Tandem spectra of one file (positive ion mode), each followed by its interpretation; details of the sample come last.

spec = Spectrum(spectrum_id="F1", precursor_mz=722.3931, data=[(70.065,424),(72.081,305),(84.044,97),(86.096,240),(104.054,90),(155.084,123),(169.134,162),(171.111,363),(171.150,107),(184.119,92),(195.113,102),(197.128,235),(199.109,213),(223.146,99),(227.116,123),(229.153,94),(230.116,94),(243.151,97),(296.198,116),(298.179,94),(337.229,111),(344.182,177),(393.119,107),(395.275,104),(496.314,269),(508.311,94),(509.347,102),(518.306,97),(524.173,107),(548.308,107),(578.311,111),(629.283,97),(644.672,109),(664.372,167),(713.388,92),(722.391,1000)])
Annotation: By mass alone: 171.150 C9H19N2O+, 169.134 C9H17N2O+, 84.044 C4H6NO+, 72.081 C4H10N+. Often a marker: 84.044 (glutamate or glutamine fragment); isomers are possible. Elutes at 10.7 min.

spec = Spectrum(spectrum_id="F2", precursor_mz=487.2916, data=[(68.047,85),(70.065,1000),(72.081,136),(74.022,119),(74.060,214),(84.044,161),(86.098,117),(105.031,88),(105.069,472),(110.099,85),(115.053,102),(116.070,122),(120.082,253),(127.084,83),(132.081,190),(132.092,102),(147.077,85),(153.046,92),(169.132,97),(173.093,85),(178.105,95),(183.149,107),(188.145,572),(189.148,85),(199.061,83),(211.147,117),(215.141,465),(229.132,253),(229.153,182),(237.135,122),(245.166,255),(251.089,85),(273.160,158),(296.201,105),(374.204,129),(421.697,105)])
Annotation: By mass alone: 173.093 C7H13N2O3+, 147.077 C5H11N2O3+, 132.081 C9H10N+, 120.082 C8H10N+, 84.044 C4H6NO+, 74.060 C3H8NO+, 72.081 C4H10N+, 70.065 C4H8N+. Often a marker: 120.082 (phenylalanine immonium), 84.044 (glutamate or glutamine fragment), 70.065 (proline immonium); isomers are possible. Elutes at 10.7 min.

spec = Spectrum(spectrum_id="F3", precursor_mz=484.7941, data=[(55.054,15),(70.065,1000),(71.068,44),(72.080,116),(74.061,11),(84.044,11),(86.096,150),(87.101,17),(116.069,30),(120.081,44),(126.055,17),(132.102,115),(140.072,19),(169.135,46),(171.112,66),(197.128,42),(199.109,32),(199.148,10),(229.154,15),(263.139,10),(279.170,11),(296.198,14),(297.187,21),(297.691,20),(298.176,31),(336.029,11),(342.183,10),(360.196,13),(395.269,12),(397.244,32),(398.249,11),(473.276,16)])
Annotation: By mass alone: 72.080 C4H10N+, 70.065 C4H8N+. Often a marker: 70.065 (proline immonium); isomers are possible. Elutes at 10.7 min.

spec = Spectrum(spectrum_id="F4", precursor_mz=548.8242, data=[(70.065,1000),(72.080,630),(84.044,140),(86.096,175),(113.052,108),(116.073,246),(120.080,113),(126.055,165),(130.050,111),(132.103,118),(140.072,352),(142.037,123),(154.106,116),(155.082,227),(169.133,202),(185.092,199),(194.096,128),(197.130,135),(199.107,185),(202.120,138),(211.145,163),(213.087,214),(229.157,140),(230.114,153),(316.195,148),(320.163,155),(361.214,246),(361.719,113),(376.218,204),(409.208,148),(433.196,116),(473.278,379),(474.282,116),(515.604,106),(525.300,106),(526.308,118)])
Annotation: By mass alone: 155.082 C7H11N2O2+, 130.050 C5H8NO3+, 86.096 C5H12N+, 70.065 C4H8N+. Often a marker: 86.096 (leucine or isoleucine immonium), 70.065 (proline immonium); isomers are possible. Elutes at 10.7 min.

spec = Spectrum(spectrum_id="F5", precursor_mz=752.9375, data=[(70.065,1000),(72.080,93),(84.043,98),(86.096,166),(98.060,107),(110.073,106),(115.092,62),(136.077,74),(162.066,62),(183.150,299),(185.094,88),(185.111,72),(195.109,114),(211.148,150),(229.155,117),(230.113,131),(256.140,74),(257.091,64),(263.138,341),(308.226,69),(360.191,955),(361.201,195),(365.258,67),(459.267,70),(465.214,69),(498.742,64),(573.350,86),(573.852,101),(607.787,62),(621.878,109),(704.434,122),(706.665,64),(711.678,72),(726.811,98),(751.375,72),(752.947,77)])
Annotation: By mass alone: 162.066 C8H8N3O+, 98.060 C5H8NO+, 70.065 C4H8N+. Often a marker: 70.065 (proline immonium); isomers are possible. Elutes at 10.7 min.

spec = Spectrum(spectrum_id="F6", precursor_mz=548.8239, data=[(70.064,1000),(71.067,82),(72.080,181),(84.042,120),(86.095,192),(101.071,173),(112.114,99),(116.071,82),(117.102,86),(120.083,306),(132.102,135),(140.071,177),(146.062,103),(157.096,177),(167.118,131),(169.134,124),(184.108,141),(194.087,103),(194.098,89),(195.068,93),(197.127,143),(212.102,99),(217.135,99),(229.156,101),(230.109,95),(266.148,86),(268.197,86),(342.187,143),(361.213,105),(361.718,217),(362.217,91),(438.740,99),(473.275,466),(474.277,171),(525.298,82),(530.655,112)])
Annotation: By mass alone: 169.134 C9H17N2O+, 167.118 C9H15N2O+, 140.071 C7H10NO2+, 132.102 C6H14NO2+, 117.102 C5H13N2O+, 116.071 C5H10NO2+, 101.071 C4H9N2O+. Elutes at 10.7 min.

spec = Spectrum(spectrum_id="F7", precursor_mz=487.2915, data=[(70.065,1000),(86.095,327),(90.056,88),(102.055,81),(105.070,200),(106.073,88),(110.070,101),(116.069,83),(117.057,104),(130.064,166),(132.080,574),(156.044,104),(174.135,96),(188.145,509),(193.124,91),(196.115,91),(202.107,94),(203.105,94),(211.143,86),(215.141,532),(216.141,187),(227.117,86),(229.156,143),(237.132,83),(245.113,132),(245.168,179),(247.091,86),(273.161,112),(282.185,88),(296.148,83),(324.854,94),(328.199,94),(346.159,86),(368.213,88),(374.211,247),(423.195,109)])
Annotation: Tentative composition C26H39N4O5+. (p = 0.57). Elutes at 10.7 min.
Fragment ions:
368.213: C25H26N3+
282.185: C19H24NO+
273.161: C16H21N2O2+
245.113: C10H17N2O5+
229.156: C11H21N2O3+
215.141: C13H17N3+•
202.107: C9H16NO4+
193.124: C12H17O2+
156.044: C10H6NO+
117.057: C8H7N+•
105.070: C8H9+
102.055: C4H8NO2+
90.056: C3H8NO2+
70.065: C4H8N+

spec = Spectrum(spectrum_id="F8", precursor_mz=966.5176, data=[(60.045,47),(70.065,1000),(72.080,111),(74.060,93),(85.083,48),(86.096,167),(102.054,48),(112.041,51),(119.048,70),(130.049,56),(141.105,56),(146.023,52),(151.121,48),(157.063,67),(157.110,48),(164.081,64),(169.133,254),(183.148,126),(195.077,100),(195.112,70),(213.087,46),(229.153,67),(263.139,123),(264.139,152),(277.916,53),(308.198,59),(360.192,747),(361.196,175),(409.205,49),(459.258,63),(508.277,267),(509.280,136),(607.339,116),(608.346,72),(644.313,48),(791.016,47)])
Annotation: By mass alone: 86.096 C5H12N+, 74.060 C3H8NO+, 70.065 C4H8N+. Often a marker: 86.096 (leucine or isoleucine immonium), 70.065 (proline immonium); isomers are possible. Elutes at 10.7 min.

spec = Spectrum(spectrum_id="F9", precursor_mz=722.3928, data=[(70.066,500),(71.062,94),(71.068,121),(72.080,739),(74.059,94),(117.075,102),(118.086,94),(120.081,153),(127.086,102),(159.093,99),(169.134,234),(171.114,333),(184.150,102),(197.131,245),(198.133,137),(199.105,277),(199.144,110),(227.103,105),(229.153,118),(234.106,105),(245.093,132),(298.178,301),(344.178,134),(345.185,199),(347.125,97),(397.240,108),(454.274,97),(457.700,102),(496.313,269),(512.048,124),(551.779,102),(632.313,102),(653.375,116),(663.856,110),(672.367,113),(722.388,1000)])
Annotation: By mass alone: 169.134 C9H17N2O+, 127.086 C6H11N2O+, 120.081 C8H10N+, 118.086 C5H12NO2+, 70.066 C4H8N+. Often a marker: 120.081 (phenylalanine immonium), 70.066 (proline immonium); isomers are possible. Elutes at 10.7 min.

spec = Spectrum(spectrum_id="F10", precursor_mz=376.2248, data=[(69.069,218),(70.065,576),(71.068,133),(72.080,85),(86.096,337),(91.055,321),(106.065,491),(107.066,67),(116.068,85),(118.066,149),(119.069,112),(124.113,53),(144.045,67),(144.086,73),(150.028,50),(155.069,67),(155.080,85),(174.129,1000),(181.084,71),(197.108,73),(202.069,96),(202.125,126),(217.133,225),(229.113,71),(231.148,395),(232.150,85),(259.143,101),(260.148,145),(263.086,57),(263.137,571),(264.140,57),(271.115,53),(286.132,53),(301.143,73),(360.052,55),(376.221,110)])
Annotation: Tentative composition C20H30N3O4+. Elutes at 10.7 min.

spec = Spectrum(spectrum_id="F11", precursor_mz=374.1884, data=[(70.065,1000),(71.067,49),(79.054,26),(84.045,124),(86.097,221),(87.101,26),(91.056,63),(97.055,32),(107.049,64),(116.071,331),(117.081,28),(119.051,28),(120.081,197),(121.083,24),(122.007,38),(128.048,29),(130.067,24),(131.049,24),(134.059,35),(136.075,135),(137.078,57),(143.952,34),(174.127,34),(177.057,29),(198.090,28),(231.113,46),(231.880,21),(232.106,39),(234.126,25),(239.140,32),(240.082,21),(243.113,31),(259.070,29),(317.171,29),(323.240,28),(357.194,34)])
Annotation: By mass alone: 136.075 C8H10NO+, 120.081 C8H10N+, 116.071 C5H10NO2+, 86.097 C5H12N+. Often a marker: 120.081 (phenylalanine immonium), 86.097 (leucine or isoleucine immonium); isomers are possible. Elutes at 10.7 min.

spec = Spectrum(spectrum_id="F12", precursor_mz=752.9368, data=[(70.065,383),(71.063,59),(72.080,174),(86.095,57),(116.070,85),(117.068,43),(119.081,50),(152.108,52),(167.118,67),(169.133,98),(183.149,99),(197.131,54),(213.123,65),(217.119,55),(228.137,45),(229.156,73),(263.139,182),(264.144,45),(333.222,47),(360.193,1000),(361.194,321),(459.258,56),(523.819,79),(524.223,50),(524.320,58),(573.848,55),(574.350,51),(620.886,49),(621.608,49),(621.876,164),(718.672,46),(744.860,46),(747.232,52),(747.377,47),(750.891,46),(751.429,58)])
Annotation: By mass alone: 167.118 C9H15N2O+, 119.081 C4H11N2O2+, 72.080 C4H10N+, 70.065 C4H8N+. Often a marker: 70.065 (proline immonium); isomers are possible. Elutes at 10.7 min.

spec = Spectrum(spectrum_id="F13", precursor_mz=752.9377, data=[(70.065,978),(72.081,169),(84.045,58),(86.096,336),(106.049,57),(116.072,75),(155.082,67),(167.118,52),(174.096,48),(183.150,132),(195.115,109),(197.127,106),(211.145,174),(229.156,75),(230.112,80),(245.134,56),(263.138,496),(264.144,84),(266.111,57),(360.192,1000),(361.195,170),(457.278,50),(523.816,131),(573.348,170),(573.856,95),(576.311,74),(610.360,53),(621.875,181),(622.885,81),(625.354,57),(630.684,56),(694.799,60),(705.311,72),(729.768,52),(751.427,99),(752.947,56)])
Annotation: By mass alone: 167.118 C9H15N2O+, 86.096 C5H12N+, 84.045 C4H6NO+, 72.081 C4H10N+, 70.065 C4H8N+. Often a marker: 86.096 (leucine or isoleucine immonium), 70.065 (proline immonium); isomers are possible. Elutes at 10.7 min.

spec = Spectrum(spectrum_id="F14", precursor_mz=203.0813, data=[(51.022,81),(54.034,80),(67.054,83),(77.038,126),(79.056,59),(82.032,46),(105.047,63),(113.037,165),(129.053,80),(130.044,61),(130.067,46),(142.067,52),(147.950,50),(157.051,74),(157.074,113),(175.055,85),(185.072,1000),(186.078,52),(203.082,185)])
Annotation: Likely Vasicinone, O=c1c2ccccc2nc2n1CCC2O (C11H10N2O2, [M+H]+). Class: Diazanaphthalenes. A better scan would help confirm this. (p = 0.83). Elutes at 10.7 min.
Fragment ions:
203.082: C11H11N2O2+ precursor
185.072: C11H9N2O+ (loss of H2O)
77.038: C6H5+ phenyl
67.054: C5H7+
54.034: C3H4N+
51.022: C4H3+
Possible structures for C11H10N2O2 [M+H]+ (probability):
Vasicinone, O=c1c2ccccc2nc2n1CCC2O (0.83)
something else (0.17)

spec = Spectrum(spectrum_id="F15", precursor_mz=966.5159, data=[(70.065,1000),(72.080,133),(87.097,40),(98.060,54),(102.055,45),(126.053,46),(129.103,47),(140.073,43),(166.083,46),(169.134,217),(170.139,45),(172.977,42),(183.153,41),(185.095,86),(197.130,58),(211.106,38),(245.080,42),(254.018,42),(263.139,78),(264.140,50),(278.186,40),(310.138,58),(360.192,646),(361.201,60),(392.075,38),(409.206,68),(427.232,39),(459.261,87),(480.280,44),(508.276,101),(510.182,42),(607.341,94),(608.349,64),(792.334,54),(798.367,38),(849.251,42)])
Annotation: By mass alone: 169.134 C9H17N2O+, 70.065 C4H8N+. Often a marker: 70.065 (proline immonium); isomers are possible. Elutes at 10.7 min.

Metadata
Source: Pseudomonas aeruginosa
Mass spectrometer: timsTOF Pro
Preparation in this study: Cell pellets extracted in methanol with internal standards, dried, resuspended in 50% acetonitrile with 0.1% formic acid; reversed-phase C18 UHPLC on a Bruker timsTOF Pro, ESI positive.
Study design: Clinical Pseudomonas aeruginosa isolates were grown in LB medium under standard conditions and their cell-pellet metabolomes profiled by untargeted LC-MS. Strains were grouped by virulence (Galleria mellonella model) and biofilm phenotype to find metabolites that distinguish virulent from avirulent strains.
Time: grown to OD600 about 2
Strain: isolate MHH17704
Medium: LB medium
Extract: methanol
Method: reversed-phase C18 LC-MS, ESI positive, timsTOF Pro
Material: bacterial cell pellet
Data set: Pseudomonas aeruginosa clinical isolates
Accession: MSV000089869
